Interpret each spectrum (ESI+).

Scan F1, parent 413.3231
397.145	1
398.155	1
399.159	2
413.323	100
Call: The ion is C22H46NaO5+. Another ion of the same compound would help confirm this. tR 20.9 min.

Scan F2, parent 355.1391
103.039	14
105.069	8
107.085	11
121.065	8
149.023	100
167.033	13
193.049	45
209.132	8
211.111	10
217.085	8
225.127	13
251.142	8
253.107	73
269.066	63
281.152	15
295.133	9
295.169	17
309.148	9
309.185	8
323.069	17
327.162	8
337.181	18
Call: C17H23O8+; most likely C17H22O8 as [M+H]+. No structure assigned. tR 11.2 min.
Peak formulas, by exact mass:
103.039: C4H7O3+
105.069: C8H9+
107.085: C8H11+
121.065: C8H9O+
149.023: C8H5O3+
167.033: C8H7O4+
193.049: C10H9O4+
209.132: C16H17+
211.111: C15H15O+
217.085: C13H13O3+
225.127: C16H17O+
253.107: C13H17O5+

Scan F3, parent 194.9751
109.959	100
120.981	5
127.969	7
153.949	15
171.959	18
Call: Likely inorganic or metal-containing ion. tR 25.0 min.

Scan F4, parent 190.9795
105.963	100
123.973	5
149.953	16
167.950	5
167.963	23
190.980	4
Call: Likely inorganic or metal-containing ion. tR 25.0 min.

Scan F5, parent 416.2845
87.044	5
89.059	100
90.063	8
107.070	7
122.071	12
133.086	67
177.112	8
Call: C18H42NO9+; most likely C18H38O9 as [M+NH4]+. No structure assigned. Class: Organooxygen compounds. tR 3.6 min.
Peak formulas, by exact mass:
87.044: C4H7O2+
89.059: C4H9O2+
107.070: C4H11O3+
133.086: C6H13O3+
177.112: C8H17O4+
Chance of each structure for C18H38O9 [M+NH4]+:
3,6,9,12,15,18,21,24-octaoxahexacosan-1-ol, CCOCCOCCOCCOCCOCCOCCOCCOCCO: 0.22
OCCOCCOCCOCCCCOCCOCCOCCOCCO: 0.11
something else: 0.67

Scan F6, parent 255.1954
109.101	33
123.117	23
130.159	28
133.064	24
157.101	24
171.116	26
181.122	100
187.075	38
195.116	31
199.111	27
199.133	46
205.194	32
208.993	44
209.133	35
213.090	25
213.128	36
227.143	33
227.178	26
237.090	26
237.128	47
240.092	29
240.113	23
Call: C15H27O3+; most likely C15H26O3 as [M+H]+. No structure assigned. tR 16.1 min.

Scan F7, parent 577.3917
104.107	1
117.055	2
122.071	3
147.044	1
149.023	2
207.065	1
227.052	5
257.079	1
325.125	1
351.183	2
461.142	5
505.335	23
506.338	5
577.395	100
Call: [M+Na]+ of C28H58O10; a weak lead is OCCOCCOCCOCCOCCCCCCCCCCCCOCCOCCOCCOCCO or something close to it. Another ion of the same compound would help confirm this. tR 14.6 min.
Peak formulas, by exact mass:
117.055: C5H9O3+
147.044: C9H7O2+
149.023: C8H5O3+
207.065: C11H11O4+
505.335: C24H50NaO9+
577.395: C28H58NaO10+ precursor

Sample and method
Source given for the study: environmental samples
MS platform: Q Exactive
Preparation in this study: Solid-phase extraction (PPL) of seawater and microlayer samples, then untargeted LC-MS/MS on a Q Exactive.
Material: dissolved organic matter
Setting: seaspray mesocosm
Extract: solid-phase extraction (PPL)
Dataset: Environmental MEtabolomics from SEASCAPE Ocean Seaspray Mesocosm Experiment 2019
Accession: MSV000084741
